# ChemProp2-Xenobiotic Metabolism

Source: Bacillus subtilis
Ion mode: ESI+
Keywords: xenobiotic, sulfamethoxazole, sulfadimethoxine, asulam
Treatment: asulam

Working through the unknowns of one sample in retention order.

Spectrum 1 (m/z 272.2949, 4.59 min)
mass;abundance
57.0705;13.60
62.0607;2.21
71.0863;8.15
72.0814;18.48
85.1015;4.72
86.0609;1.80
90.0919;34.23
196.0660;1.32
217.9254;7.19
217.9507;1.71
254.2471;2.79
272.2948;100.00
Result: C17H38NO+; most likely C17H37NO as [M+H]+. No structure assigned.

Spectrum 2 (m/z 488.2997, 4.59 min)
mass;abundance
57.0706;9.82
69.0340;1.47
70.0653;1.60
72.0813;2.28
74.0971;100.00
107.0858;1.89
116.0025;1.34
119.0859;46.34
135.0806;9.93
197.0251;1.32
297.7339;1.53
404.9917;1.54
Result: By mass alone: 135.0806 C9H11O+, 119.0859 C9H11+. No formula scored well. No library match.

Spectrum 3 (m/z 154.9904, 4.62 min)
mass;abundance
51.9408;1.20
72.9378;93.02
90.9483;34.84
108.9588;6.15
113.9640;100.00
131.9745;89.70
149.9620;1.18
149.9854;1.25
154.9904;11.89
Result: Reads as inorganic or metal-containing ion.

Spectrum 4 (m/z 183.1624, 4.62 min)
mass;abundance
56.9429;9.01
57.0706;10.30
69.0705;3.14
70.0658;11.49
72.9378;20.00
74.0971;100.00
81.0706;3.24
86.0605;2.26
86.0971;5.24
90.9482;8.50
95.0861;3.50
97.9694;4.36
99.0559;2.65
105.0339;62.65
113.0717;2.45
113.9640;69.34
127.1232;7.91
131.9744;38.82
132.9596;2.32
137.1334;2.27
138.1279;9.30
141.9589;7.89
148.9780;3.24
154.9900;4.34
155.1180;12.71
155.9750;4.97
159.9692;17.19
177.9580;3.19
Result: By mass alone: 138.1279 C9H16N+, 127.1232 C7H15N2+, 86.0971 C5H12N+. No formula scored well. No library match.

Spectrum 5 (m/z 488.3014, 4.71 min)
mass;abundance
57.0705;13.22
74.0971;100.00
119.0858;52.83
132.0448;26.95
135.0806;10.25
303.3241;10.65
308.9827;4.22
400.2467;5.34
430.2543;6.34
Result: Ion formula probably C28H42NO6+. This scan alone may not settle the call.

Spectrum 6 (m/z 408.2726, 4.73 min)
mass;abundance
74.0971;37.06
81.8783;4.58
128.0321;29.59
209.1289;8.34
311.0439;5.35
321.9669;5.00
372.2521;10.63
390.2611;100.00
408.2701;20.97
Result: Neutral losses: 2 H2O to 372.2521. Main product ions: 128.0321 C3H7NNaO3+, 74.0971 C4H12N+. Ion formula probably C21H39NNaO5+.

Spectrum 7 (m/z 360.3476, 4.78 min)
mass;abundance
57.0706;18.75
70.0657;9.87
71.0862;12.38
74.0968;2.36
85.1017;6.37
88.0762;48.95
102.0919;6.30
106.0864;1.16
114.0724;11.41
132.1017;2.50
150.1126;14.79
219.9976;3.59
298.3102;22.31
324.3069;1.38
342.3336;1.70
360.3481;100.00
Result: Peaks explained: 298.3102 C19H40NO+, 150.1126 C6H16NO3+, 88.0762 C4H10NO+, 57.0706 C4H9+. Ion formula probably C21H46NO3+.

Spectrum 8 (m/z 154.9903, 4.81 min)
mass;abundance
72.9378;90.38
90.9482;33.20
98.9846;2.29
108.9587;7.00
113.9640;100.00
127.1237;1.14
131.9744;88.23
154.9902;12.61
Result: Reads as inorganic or metal-containing ion.

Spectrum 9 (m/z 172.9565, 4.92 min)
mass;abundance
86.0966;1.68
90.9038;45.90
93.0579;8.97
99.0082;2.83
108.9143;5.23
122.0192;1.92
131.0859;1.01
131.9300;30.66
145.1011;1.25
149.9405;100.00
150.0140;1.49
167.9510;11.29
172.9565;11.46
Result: Reads as inorganic or metal-containing ion.

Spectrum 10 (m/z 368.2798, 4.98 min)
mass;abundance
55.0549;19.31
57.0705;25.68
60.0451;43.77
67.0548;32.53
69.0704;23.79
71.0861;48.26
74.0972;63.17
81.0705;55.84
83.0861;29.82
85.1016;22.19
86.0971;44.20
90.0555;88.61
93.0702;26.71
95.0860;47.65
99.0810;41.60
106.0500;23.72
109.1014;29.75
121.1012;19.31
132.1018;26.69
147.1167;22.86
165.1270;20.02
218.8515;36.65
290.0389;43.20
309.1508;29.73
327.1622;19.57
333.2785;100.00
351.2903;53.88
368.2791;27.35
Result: Ion formula C21H38NO4+; adduct and structure open.

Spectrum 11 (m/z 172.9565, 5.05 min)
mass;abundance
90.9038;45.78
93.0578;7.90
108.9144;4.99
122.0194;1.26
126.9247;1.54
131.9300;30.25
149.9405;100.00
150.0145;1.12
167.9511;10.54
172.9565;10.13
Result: Reads as inorganic or metal-containing ion.

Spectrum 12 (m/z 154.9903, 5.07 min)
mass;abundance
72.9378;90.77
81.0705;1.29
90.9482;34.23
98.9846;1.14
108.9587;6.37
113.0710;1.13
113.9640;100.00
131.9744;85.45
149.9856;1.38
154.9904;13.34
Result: Reads as inorganic or metal-containing ion.

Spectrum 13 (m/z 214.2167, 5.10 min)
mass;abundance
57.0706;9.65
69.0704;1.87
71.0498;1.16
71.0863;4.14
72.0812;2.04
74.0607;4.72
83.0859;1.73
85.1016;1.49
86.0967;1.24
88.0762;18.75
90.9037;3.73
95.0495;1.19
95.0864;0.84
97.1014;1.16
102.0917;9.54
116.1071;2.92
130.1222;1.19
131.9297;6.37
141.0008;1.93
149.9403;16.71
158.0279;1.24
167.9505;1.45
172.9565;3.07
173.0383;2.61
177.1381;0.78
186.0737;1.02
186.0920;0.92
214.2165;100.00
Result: C13H28NO+; most likely C13H27NO as [M+H]+. No structure assigned.
Structure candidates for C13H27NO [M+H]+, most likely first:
- Tridecanamide, CCCCCCCCCCCCC(N)=O 0.50
- other 0.50

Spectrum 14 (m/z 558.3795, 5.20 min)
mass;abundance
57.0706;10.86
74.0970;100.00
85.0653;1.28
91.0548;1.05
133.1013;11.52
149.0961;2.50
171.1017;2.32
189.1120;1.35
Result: Ranked ion formulas (unconfirmed): C33H52NO6+ 0.88. If C33H52NO6+: fragments: 133.1013 C10H13+, 74.0970 C4H12N+, 57.0706 C4H9+. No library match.

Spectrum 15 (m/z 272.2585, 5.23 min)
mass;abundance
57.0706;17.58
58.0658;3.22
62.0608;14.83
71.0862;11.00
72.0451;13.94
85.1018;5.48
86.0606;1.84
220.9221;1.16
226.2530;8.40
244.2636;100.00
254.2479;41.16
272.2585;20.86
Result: Neutral losses: H2O to 254.2479, CO to 244.2636. C16H34NO2+; most likely C16H33NO2 as [M+H]+. No structure assigned.

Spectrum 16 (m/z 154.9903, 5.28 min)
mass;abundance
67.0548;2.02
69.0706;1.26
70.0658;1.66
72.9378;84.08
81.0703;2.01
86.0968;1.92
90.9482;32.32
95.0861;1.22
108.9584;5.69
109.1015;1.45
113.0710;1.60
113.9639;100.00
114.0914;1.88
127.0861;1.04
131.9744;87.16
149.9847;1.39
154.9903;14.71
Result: Reads as inorganic or metal-containing ion.

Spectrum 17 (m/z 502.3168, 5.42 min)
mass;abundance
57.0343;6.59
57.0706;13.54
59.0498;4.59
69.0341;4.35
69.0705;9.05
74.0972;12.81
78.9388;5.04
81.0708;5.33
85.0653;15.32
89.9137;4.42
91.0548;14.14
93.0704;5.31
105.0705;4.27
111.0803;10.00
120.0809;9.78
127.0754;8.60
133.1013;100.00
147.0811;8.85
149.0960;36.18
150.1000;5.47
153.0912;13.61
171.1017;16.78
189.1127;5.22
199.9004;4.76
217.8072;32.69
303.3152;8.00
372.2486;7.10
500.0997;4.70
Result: Peaks explained: 171.1017 C9H15O3+, 149.0960 C10H13O+, 133.1013 C10H13+. [M+NH4]+ of C29H40O6, probably CCCc1ccc(C2OC(C(O)CO)C3OC(c4ccc(CCC)cc4)OC(CCC)C3O2)cc1. Likely class: Benzene and substituted derivatives.
Structure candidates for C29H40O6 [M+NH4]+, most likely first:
- CCCc1ccc(C2OC(C(O)CO)C3OC(c4ccc(CCC)cc4)OC(CCC)C3O2)cc1 0.76
- other 0.24

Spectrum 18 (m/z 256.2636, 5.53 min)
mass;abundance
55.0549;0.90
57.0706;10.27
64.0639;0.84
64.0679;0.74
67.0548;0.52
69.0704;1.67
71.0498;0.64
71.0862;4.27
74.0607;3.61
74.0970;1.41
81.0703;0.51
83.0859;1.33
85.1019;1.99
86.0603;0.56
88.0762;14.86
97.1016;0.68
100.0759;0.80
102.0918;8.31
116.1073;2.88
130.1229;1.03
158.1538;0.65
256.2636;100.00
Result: Main product ions: 102.0918 C5H12NO+, 88.0762 C4H10NO+, 57.0706 C4H9+. [M+H]+ of C16H33NO; probably Palmitamide, CCCCCCCCCCCCCCCC(N)=O or a near isomer.
Structure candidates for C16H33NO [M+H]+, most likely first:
- Palmitamide, CCCCCCCCCCCCCCCC(N)=O 0.88
- other 0.12

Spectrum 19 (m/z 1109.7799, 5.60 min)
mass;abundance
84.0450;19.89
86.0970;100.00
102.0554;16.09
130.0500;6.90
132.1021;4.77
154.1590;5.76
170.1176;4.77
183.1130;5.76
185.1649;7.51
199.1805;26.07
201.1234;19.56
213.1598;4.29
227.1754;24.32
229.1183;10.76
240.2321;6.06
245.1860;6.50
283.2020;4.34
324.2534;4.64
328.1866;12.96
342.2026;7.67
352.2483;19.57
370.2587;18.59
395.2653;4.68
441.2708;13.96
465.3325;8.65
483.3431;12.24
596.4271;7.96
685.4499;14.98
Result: Peaks explained: 227.1754 C12H23N2O2+, 199.1805 C11H23N2O+, 86.0970 C5H12N+, 84.0450 C4H6NO+. C57H105N8O13+; most likely C57H101N7O13 as [M+NH4]+. No structure assigned.
